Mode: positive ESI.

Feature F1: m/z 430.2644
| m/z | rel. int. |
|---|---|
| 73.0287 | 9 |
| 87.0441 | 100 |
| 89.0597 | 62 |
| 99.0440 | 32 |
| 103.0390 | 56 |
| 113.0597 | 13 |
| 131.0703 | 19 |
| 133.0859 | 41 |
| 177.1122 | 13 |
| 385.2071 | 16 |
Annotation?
Tentatively CCOC(=O)COCCOCCOCCOCCOCCOCCOCCO (C18H36O10, [M+NH4]+). Class: Carboxylic acids and derivatives. It comes off at 111 s.
Chance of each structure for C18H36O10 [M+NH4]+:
- 0.66 CCOC(=O)COCCOCCOCCOCCOCCOCCOCCO
- 0.05 COC(=O)CCOCCOCCOCCOCCOCCOCCOCCO
- 0.29 not listed
Annotated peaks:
- 73.0287 C3H5O2+
- 87.0441 C4H7O2+
- 89.0597 C4H9O2+
- 99.0440 C5H7O2+
- 103.0390 C4H7O3+
- 113.0597 C6H9O2+
- 131.0703 C6H11O3+
- 177.1122 C8H17O4+
- 385.2071 C16H33O10+ loss of C2H7N

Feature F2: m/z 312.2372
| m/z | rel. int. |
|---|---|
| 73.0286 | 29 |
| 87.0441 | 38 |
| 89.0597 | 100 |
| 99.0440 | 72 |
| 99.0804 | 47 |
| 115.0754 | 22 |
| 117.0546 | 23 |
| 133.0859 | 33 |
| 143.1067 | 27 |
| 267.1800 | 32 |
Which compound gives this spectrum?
Ion formula probably C14H34NO6+. This spectrum alone may not be enough to confirm it. It comes off at 112 s.
Annotated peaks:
- 73.0286 C3H5O2+
- 87.0441 C4H7O2+
- 89.0597 C4H9O2+
- 99.0440 C5H7O2+
- 99.0804 C6H11O+
- 115.0754 C6H11O2+ loss of C8H23NO4
- 117.0546 C5H9O3+ loss of C9H25NO3
- 143.1067 C8H15O2+ loss of C6H19NO4
- 267.1800 C12H27O6+ loss of C2H7N

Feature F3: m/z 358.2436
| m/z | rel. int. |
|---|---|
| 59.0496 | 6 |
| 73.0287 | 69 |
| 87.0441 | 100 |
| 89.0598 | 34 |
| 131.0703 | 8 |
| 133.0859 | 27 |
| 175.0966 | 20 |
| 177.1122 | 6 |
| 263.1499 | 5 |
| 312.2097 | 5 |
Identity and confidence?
Likely formula C15H32O8 ([M+NH4]+, ion C15H36NO8+). Class: Organooxygen compounds. A better scan would help confirm this. It comes off at 112 s.
Chance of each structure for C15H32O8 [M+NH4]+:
- 0.19 COCCOCCOCCOCCOCCOCCOCCO
- 0.17 OCCCOCCOCCOCCOCCOCCOCCO
- 0.06 CC(O)COCCOCCOCCOCCOCCOCCO
- 0.58 not listed
Annotated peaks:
- 59.0496 C3H7O+
- 73.0287 C3H5O2+
- 87.0441 C4H7O2+
- 89.0598 C4H9O2+
- 131.0703 C6H11O3+
- 175.0966 C8H15O4+ loss of C7H21NO4
- 177.1122 C8H17O4+ loss of C7H19NO4
- 263.1499 C12H23O6+ loss of C3H13NO2

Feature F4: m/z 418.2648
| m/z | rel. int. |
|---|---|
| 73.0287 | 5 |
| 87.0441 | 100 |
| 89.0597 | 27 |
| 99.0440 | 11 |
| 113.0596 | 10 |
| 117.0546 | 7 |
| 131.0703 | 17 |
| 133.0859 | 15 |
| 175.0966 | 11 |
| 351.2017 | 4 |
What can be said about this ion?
Tentatively COC(O)COCCOCCOCCOCCOCCOCCOCCO or a related isomer (C17H36O10, [M+NH4]+). It comes off at 113 s.
Chance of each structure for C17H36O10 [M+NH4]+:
- 0.17 COC(O)COCCOCCOCCOCCOCCOCCOCCO
- 0.83 not listed
Annotated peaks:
- 73.0287 C3H5O2+
- 87.0441 C4H7O2+
- 89.0597 C4H9O2+
- 99.0440 C5H7O2+
- 113.0596 C6H9O2+
- 117.0546 C5H9O3+
- 131.0703 C6H11O3+
- 175.0966 C8H15O4+
- 351.2017 C16H31O8+ loss of CH9NO2

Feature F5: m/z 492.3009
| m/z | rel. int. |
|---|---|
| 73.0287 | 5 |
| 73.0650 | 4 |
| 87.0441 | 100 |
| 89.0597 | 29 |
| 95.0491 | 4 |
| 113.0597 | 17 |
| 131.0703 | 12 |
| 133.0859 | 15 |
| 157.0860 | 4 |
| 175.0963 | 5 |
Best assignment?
Tentatively OCCOCCOCCOCCOCCOOCCOCCOCCOCCOCCO or a related isomer (C20H42O12, [M+NH4]+). Class: Organooxygen compounds. It comes off at 113 s.
Chance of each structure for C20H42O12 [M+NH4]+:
- 0.20 OCCOCCOCCOCCOCCOOCCOCCOCCOCCOCCO
- 0.80 not listed
Annotated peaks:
- 73.0287 C3H5O2+
- 87.0441 C4H7O2+
- 89.0597 C4H9O2+
- 95.0491 C6H7O+
- 113.0597 C6H9O2+
- 131.0703 C6H11O3+
- 175.0963 C8H15O4+

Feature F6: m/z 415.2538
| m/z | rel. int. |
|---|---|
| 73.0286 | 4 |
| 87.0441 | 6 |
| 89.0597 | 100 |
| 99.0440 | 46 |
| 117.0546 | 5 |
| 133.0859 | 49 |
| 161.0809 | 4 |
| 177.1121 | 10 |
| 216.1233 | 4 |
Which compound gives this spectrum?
Tentatively Nonaethylene glycol, OCCOCCOCCOCCOCCOCCOCCOCCOCCO (C18H38O10, [M+H]+). Class: Organooxygen compounds. It comes off at 114 s.
Chance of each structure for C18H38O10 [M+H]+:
- 0.63 Nonaethylene glycol, OCCOCCOCCOCCOCCOCCOCCOCCOCCO
- 0.37 not listed
Annotated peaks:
- 87.0441 C4H7O2+
- 89.0597 C4H9O2+
- 99.0440 C5H7O2+
- 117.0546 C5H9O3+
- 177.1121 C8H17O4+

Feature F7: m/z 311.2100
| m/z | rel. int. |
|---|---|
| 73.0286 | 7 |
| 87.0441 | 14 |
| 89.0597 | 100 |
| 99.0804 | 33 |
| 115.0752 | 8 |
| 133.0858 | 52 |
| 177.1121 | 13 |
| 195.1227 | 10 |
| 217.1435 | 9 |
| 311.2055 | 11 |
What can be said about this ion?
Small ions: 99.0804 C6H11O+, 89.0597 C4H9O2+, 87.0441 C4H7O2+, 73.0286 C3H5O2+. It comes off at 115 s.

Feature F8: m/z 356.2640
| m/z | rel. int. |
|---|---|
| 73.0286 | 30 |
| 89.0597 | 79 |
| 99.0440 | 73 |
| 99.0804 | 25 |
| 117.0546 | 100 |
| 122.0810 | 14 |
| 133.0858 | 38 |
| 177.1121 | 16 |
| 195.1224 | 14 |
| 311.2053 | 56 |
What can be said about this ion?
Likely formula C16H34O7 ([M+NH4]+, ion C16H38NO7+). It comes off at 115 s.
Annotated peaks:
- 73.0286 C3H5O2+
- 89.0597 C4H9O2+
- 99.0440 C5H7O2+
- 99.0804 C6H11O+
- 117.0546 C5H9O3+
- 177.1121 C8H17O4+ loss of C8H21NO3
- 195.1224 C8H19O5+ loss of C8H19NO2
- 311.2053 C14H31O7+ loss of C2H7N

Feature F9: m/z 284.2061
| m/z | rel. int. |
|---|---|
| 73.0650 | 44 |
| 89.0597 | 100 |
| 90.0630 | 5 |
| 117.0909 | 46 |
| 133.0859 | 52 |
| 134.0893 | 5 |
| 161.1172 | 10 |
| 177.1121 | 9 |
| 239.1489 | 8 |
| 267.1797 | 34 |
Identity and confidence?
Tentatively 3,6,9,12,15-Pentaoxaheptadecan-1-ol, CCOCCOCCOCCOCCOCCO (C12H26O6, [M+NH4]+). Class: Organooxygen compounds. It comes off at 116 s.
Chance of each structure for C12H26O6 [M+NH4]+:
- 0.62 3,6,9,12,15-Pentaoxaheptadecan-1-ol, CCOCCOCCOCCOCCOCCO
- 0.38 not listed
Annotated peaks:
- 73.0650 C4H9O+
- 89.0597 C4H9O2+ loss of C8H21NO4
- 117.0909 C6H13O2+ loss of C6H17NO4
- 239.1489 C10H23O6+ loss of C2H7N
- 267.1797 C12H27O6+ loss of NH3

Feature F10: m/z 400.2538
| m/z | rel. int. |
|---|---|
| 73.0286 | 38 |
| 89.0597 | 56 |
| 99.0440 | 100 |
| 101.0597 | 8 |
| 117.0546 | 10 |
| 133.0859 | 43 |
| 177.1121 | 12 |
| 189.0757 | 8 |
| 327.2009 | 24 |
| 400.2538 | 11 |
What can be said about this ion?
Tentatively CCOC(=O)CCOCCOCCOCCOCCOCCOCCO (C17H34O9, [M+NH4]+). It comes off at 116 s.
Chance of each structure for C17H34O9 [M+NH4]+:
- 0.55 CCOC(=O)CCOCCOCCOCCOCCOCCOCCO
- 0.45 not listed
Annotated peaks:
- 73.0286 C3H5O2+
- 89.0597 C4H9O2+
- 99.0440 C5H7O2+
- 101.0597 C5H9O2+
- 117.0546 C5H9O3+
- 177.1121 C8H17O4+
- 189.0757 C8H13O5+
- 327.2009 C14H31O8+ loss of C3H7NO
- 400.2538 precursor

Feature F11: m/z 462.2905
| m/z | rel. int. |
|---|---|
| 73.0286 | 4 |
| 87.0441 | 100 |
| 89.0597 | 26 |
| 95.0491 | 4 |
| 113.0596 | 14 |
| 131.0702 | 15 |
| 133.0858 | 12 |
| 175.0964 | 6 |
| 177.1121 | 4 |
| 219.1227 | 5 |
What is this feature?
Likely formula C19H40O11 ([M+NH4]+, ion C19H44NO11+). It comes off at 117 s.
Chance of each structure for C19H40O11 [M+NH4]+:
- 0.18 COC(O)COCCOCCOCCOCCOCCOCCOCCOCCO
- 0.05 OCCOCCOCCOCCOCCOCCOCCOCCOCCOCO
- 0.77 not listed
Annotated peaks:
- 73.0286 C3H5O2+
- 87.0441 C4H7O2+
- 89.0597 C4H9O2+
- 95.0491 C6H7O+
- 113.0596 C6H9O2+
- 131.0702 C6H11O3+
- 175.0964 C8H15O4+
- 219.1227 C10H19O5+

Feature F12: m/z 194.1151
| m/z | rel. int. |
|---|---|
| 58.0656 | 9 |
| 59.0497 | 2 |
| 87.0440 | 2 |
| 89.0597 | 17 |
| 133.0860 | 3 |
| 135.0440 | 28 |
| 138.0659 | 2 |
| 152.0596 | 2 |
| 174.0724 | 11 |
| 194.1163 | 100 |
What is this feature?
The ion is C9H17NNaO2+. Another ion of the same compound would help confirm this. It comes off at 117 s.

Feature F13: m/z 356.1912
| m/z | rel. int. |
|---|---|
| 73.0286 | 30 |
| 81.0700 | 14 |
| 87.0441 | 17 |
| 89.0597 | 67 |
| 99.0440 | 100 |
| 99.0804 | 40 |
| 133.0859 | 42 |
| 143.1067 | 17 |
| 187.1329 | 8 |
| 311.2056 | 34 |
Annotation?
Ion formula probably C14H30NO9+. This spectrum alone may not be enough to confirm it. It comes off at 119 s.
Chance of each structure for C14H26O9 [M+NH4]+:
- 0.10 CCOC(=O)COCCOCCOCCOCCOCC(=O)O
- 0.90 not listed
Annotated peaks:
- 73.0286 C3H5O2+
- 81.0700 C6H9+
- 87.0441 C4H7O2+
- 89.0597 C4H9O2+
- 99.0440 C5H7O2+
- 99.0804 C6H11O+
- 143.1067 C8H15O2+
- 187.1329 C10H19O3+ loss of C4H11NO6

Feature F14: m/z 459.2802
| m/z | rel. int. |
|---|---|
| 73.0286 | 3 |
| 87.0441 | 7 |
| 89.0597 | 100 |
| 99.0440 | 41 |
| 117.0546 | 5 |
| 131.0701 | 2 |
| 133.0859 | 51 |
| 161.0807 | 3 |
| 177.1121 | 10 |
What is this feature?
[M+H]+ of C20H42O11, probably decaethylene glycol, OCCOCCOCCOCCOCCOCCOCCOCCOCCOCCO. Class: Organooxygen compounds. It comes off at 119 s.
Chance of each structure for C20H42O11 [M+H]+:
- 0.76 decaethylene glycol, OCCOCCOCCOCCOCCOCCOCCOCCOCCOCCO
- 0.24 not listed
Annotated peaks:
- 87.0441 C4H7O2+
- 89.0597 C4H9O2+ (*CCOCCO)
- 99.0440 C5H7O2+
- 117.0546 C5H9O3+
- 177.1121 C8H17O4+ (*CCOCCOCCOCCO)

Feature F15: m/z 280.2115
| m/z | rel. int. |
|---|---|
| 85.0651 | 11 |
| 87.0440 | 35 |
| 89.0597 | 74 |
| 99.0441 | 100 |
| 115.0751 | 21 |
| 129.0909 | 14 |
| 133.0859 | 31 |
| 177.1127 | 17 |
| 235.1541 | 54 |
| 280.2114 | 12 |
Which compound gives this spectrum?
Likely formula C13H26O5 ([M+NH4]+, ion C13H30NO5+). It comes off at 119 s.
Annotated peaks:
- 85.0651 C5H9O+ loss of C8H21NO4
- 87.0440 C4H7O2+ loss of C9H23NO3
- 89.0597 C4H9O2+ loss of C9H21NO3
- 99.0441 C5H7O2+ loss of C8H23NO3
- 115.0751 C6H11O2+ loss of C7H19NO3
- 129.0909 C7H13O2+ loss of C6H17NO3
- 177.1127 C8H17O4+ loss of C5H13NO
- 235.1541 C11H23O5+ loss of C2H7N
- 280.2114 precursor

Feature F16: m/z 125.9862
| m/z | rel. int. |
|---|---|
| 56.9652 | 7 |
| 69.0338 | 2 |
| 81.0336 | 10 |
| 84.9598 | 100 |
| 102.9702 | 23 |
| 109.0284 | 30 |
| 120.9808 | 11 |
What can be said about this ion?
Likely calcium adduct ion: CaC3H4NO2+. It comes off at 119 s.

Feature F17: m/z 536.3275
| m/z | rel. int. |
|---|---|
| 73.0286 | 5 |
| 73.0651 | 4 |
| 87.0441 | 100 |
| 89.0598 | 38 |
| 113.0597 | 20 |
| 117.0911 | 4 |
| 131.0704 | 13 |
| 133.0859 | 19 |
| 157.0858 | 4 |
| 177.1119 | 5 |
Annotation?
Likely formula C22H46O13 ([M+NH4]+, ion C22H50NO13+). Class: Organooxygen compounds. It comes off at 120 s.
Annotated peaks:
- 73.0286 C3H5O2+
- 73.0651 C4H9O+
- 87.0441 C4H7O2+
- 89.0598 C4H9O2+
- 113.0597 C6H9O2+
- 131.0704 C6H11O3+
- 157.0858 C8H13O3+
- 177.1119 C8H17O4+

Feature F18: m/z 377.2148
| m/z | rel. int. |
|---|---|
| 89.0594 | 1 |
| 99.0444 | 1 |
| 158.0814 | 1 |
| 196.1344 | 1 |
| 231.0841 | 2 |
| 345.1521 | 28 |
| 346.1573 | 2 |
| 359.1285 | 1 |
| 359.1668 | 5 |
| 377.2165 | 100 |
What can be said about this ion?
The ion is C16H34NaO8+. Another ion of the same compound would help confirm this. It comes off at 121 s.

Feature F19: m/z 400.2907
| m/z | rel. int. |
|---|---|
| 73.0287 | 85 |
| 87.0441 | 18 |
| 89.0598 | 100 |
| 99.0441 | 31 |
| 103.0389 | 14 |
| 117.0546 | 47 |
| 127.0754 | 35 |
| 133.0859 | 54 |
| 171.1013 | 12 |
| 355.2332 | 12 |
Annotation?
Likely formula C18H38O8 ([M+NH4]+, ion C18H42NO8+). A better scan would help confirm this. It comes off at 121 s.
Annotated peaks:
- 73.0287 C3H5O2+
- 87.0441 C4H7O2+
- 89.0598 C4H9O2+
- 99.0441 C5H7O2+
- 103.0389 C4H7O3+
- 117.0546 C5H9O3+
- 127.0754 C7H11O2+
- 171.1013 C9H15O3+
- 355.2332 C16H35O8+ loss of C2H7N

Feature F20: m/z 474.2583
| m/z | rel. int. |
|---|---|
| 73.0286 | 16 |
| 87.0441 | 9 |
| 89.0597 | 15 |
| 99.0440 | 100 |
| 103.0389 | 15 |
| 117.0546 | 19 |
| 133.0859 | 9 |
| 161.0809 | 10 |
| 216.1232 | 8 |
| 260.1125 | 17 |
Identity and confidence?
Tentative formulas, best first: C21H42NNaO7P+ (score 0.13, explains 100%). Small ions: 117.0546 C5H9O3+, 103.0389 C4H7O3+, 99.0440 C5H7O2+, 89.0597 C4H9O2+, 87.0441 C4H7O2+, 73.0286 C3H5O2+. It comes off at 121 s.

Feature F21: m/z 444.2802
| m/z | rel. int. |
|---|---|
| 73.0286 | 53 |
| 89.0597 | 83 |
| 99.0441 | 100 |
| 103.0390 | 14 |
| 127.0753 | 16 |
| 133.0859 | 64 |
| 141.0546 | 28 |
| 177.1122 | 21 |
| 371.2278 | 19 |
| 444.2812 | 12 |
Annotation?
Ion formula probably C19H42NO10+. It comes off at 122 s.
Chance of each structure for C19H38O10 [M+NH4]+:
- 0.39 CCOC(=O)CCOCCOCCOCCOCCOCCOCCOCCO
- 0.61 not listed
Annotated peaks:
- 73.0286 C3H5O2+
- 89.0597 C4H9O2+
- 99.0441 C5H7O2+
- 103.0390 C4H7O3+
- 127.0753 C7H11O2+
- 141.0546 C7H9O3+
- 177.1122 C8H17O4+
- 371.2278 C16H35O9+ loss of C3H7NO
- 444.2812 precursor

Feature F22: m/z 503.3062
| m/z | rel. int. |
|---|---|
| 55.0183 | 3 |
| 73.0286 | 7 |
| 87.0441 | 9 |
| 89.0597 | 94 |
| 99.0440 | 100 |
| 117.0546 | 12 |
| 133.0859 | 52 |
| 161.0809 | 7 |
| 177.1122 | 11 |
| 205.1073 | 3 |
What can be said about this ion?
[M+H]+ of C22H46O12, probably undecaethylene glycol, OCCOCCOCCOCCOCCOCCOCCOCCOCCOCCOCCO. Class: Organooxygen compounds. It comes off at 123 s.
Chance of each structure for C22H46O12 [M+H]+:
- 0.89 undecaethylene glycol, OCCOCCOCCOCCOCCOCCOCCOCCOCCOCCOCCO
- 0.11 not listed
Annotated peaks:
- 73.0286 C3H5O2+
- 87.0441 C4H7O2+
- 89.0597 C4H9O2+ (*CCOCCO)
- 99.0440 C5H7O2+
- 117.0546 C5H9O3+
- 161.0809 C7H13O4+
- 177.1122 C8H17O4+ (*CCOCCOCCOCCO)

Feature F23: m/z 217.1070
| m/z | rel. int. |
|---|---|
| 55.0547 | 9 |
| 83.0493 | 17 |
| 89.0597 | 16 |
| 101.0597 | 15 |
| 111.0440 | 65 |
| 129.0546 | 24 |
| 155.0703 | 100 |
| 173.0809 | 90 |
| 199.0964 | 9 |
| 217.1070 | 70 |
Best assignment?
Tentatively Lactone G (AA-DEG), O=C1CCCCC(=O)OCCOCCO1 (C10H16O5, [M+H]+). It comes off at 125 s.
Chance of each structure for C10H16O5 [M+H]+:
- 0.63 Lactone G (AA-DEG), O=C1CCCCC(=O)OCCOCCO1
- 0.37 not listed
Annotated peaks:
- 55.0547 C4H7+ loss of C6H10O5
- 83.0493 C5H7O+ loss of C5H10O4
- 89.0597 C4H9O2+ loss of C6H8O3
- 101.0597 C5H9O2+ loss of C5H8O3
- 111.0440 C6H7O2+ loss of C4H10O3
- 129.0546 C6H9O3+ loss of C4H8O2
- 155.0703 C8H11O3+ loss of C2H6O2
- 173.0809 C8H13O4+ loss of C2H4O
- 199.0964 C10H15O4+ loss of H2O
- 217.1070 precursor

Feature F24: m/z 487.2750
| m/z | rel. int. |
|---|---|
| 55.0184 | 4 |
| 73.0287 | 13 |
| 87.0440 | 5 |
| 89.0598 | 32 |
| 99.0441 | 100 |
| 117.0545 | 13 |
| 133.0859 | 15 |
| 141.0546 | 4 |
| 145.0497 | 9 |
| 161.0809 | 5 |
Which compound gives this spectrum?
Ion formula probably C21H43O12+. Another ion of the same compound would help confirm this. It comes off at 125 s.
Annotated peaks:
- 55.0184 C3H3O+
- 73.0287 C3H5O2+
- 87.0440 C4H7O2+
- 89.0598 C4H9O2+
- 99.0441 C5H7O2+
- 117.0545 C5H9O3+
- 141.0546 C7H9O3+
- 145.0497 C6H9O4+
- 161.0809 C7H13O4+

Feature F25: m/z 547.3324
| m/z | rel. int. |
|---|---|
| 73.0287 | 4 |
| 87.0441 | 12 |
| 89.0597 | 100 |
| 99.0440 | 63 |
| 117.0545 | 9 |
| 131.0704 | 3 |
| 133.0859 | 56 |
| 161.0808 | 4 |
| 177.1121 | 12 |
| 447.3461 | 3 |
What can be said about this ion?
[M+H]+ of C24H50O13, probably dodecaethylene glycol, OCCOCCOCCOCCOCCOCCOCCOCCOCCOCCOCCOCCO. Class: Organooxygen compounds. It comes off at 126 s.
Chance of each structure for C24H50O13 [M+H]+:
- 0.80 dodecaethylene glycol, OCCOCCOCCOCCOCCOCCOCCOCCOCCOCCOCCOCCO
- 0.20 not listed
Annotated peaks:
- 73.0287 C3H5O2+
- 87.0441 C4H7O2+
- 89.0597 C4H9O2+ (*CCOCCO)
- 99.0440 C5H7O2+
- 117.0545 C5H9O3+
- 161.0808 C7H13O4+
- 177.1121 C8H17O4+ (*CCOCCOCCOCCO)

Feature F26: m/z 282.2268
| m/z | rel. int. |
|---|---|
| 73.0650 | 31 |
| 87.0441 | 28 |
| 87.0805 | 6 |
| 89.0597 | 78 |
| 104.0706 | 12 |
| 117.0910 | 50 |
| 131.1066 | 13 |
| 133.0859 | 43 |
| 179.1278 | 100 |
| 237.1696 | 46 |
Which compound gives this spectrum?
Likely formula C13H28O5 ([M+NH4]+, ion C13H32NO5+). A better scan would help confirm this. It comes off at 127 s.
Annotated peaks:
- 73.0650 C4H9O+
- 87.0441 C4H7O2+ loss of C9H25NO3
- 87.0805 C5H11O+ loss of C8H21NO4
- 89.0597 C4H9O2+ loss of C9H23NO3
- 117.0910 C6H13O2+ loss of C7H19NO3
- 131.1066 C7H15O2+ loss of C6H17NO3
- 179.1278 C8H19O4+ loss of C5H13NO
- 237.1696 C11H25O5+ loss of C2H7N

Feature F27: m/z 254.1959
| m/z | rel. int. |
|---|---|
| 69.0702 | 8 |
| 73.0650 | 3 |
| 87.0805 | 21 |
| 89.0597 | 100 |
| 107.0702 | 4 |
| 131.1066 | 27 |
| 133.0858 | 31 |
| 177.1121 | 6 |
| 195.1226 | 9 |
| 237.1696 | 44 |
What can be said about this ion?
[M+NH4]+ of C11H24O5, probably 2-[2-[2-(2-propoxyethoxy)ethoxy]ethoxy]ethanol, CCCOCCOCCOCCOCCO. Class: Organooxygen compounds. It comes off at 127 s.
Chance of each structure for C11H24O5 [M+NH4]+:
- 0.74 2-[2-[2-(2-propoxyethoxy)ethoxy]ethoxy]ethanol, CCCOCCOCCOCCOCCO
- 0.26 not listed
Annotated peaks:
- 69.0702 C5H9+ loss of C6H19NO5
- 87.0805 C5H11O+ (*CCOCCC)
- 89.0597 C4H9O2+ (*CCOCCO)
- 131.1066 C7H15O2+ (*CCOCCOCCC)
- 177.1121 C8H17O4+ (*CCOCCOCCOCCO)
- 195.1226 C8H19O5+ (*OCCOCCOCCOCCO)
- 237.1696 C11H25O5+ loss of NH3

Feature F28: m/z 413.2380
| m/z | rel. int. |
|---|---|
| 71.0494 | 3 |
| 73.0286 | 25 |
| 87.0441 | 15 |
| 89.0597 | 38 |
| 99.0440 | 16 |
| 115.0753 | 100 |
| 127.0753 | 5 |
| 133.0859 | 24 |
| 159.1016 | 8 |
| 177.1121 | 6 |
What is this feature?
Likely formula C18H36O10 ([M+H]+, ion C18H37O10+). It comes off at 128 s.
Annotated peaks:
- 73.0286 C3H5O2+
- 87.0441 C4H7O2+
- 89.0597 C4H9O2+
- 99.0440 C5H7O2+
- 115.0753 C6H11O2+
- 127.0753 C7H11O2+
- 159.1016 C8H15O3+
- 177.1121 C8H17O4+

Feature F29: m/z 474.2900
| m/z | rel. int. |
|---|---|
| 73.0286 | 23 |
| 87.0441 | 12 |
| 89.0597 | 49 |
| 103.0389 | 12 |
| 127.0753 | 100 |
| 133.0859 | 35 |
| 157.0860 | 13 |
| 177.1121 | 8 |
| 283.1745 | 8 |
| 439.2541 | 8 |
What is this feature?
Likely formula C20H40O11 ([M+NH4]+, ion C20H44NO11+). A better scan would help confirm this. It comes off at 129 s.
Chance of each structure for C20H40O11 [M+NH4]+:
- 0.18 CC(=O)OCCOCCOCCOCCOCCOCCOCCOCCOCCO (in silico)
- 0.82 not listed
Annotated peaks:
- 73.0286 C3H5O2+
- 87.0441 C4H7O2+
- 89.0597 C4H9O2+
- 103.0389 C4H7O3+
- 127.0753 C7H11O2+
- 157.0860 C8H13O3+
- 177.1121 C8H17O4+
- 283.1745 C12H27O7+ loss of C8H17NO4
- 439.2541 C20H39O10+ loss of H2O + NH3

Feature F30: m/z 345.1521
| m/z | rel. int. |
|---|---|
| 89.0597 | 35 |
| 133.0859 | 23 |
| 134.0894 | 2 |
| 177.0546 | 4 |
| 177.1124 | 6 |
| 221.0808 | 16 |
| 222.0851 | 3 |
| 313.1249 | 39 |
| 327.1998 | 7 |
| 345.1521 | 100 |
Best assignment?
Ion formula probably C14H26NaO8+. It comes off at 129 s.
Annotated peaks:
- 89.0597 C4H9O2+
- 177.0546 C10H9O3+ loss of C4H17NaO5
- 177.1124 C8H17O4+ loss of C6H9NaO4
- 221.0808 C12H13O4+ loss of C2H13NaO4
- 313.1249 C13H22NaO7+ loss of CH4O
- 345.1521 precursor

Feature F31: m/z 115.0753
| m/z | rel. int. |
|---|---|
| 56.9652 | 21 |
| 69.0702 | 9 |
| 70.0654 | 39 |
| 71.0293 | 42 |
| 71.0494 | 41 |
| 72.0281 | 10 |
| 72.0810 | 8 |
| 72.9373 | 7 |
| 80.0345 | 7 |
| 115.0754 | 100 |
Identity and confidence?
Losses from the precursor: CH2O2 to 69.0702. Small ions: 71.0494 C4H7O+, 70.0654 C4H8N+, 69.0702 C5H9+. It comes off at 132 s.

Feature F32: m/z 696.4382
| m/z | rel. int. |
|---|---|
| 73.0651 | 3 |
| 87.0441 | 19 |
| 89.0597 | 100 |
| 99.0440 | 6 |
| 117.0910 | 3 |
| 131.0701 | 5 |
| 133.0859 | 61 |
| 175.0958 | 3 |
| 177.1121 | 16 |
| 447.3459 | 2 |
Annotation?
[M+NH4]+ of C30H62O16, probably HO-PEG15-OH, OCCOCCOCCOCCOCCOCCOCCOCCOCCOCCOCCOCCOCCOCCOCCO. Class: Organooxygen compounds. It comes off at 136 s.
Chance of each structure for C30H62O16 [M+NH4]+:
- 0.89 HO-PEG15-OH, OCCOCCOCCOCCOCCOCCOCCOCCOCCOCCOCCOCCOCCOCCOCCO
- 0.11 not listed
Annotated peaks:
- 87.0441 C4H7O2+
- 89.0597 C4H9O2+ (*CCOCCO)
- 99.0440 C5H7O2+
- 131.0701 C6H11O3+
- 177.1121 C8H17O4+ (*CCOCCOCCOCCO)

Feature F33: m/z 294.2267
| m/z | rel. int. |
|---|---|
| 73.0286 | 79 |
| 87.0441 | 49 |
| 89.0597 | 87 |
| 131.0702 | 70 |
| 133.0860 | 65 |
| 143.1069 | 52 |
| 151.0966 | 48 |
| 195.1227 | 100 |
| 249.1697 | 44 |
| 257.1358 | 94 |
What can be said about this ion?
Likely formula C14H28O5 ([M+NH4]+, ion C14H32NO5+). A better scan would help confirm this. It comes off at 136 s.
Chance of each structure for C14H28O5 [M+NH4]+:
- 0.24 2-[2-[2-(2-cyclohexyloxyethoxy)ethoxy]ethoxy]ethanol, OCCOCCOCCOCCOC1CCCCC1
- 0.76 not listed
Annotated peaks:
- 73.0286 C3H5O2+
- 87.0441 C4H7O2+
- 89.0597 C4H9O2+
- 131.0702 C6H11O3+ loss of C8H21NO2
- 143.1069 C8H15O2+ loss of C6H17NO3
- 151.0966 C6H15O4+ loss of C8H17NO
- 195.1227 C8H19O5+ loss of C6H13N
- 249.1697 C12H25O5+ loss of C2H7N

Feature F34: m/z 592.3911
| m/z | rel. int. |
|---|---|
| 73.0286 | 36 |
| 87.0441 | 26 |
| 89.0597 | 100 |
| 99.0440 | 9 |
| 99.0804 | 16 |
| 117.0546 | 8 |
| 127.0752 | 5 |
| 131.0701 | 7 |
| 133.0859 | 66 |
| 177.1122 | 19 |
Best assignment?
Tentatively OCCOCCOCCOCCOCCOCCCCOCCOCCOCCOCCOCCOCCO or a related isomer (C26H54O13, [M+NH4]+). It comes off at 139 s.
Annotated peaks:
- 73.0286 C3H5O2+
- 87.0441 C4H7O2+
- 89.0597 C4H9O2+
- 99.0440 C5H7O2+
- 99.0804 C6H11O+
- 117.0546 C5H9O3+
- 127.0752 C7H11O2+
- 131.0701 C6H11O3+
- 177.1122 C8H17O4+

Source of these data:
Source given for the study: environmental samples
Mass spectrometer: Q Exactive
Preparation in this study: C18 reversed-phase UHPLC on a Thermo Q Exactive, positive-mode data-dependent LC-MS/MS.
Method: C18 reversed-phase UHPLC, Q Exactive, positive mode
Dataset: EMP 500 Metabolomics
Tags: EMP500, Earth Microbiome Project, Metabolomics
